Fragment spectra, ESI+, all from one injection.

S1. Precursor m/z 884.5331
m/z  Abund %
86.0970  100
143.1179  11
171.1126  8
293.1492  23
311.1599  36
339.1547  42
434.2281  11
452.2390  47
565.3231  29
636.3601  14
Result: By mass alone: 143.1179 C7H15N2O+, 86.0970 C5H12N+. tR 9.4 min.

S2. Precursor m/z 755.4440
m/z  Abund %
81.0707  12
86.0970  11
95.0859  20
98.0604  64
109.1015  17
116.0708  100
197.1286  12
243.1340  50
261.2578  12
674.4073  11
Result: By mass alone: 116.0708 C5H10NO2+, 109.1015 C8H13+, 98.0604 C5H8NO+, 95.0859 C7H11+, 86.0970 C5H12N+. tR 9.4 min.

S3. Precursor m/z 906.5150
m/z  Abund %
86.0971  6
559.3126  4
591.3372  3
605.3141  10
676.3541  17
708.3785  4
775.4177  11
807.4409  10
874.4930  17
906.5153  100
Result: Neutral losses: CH4O to 874.4930. By mass alone: 86.0971 C5H12N+. tR 9.4 min.

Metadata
Source given for the study: environmental samples
Mass spectrometer: Q Exactive
Preparation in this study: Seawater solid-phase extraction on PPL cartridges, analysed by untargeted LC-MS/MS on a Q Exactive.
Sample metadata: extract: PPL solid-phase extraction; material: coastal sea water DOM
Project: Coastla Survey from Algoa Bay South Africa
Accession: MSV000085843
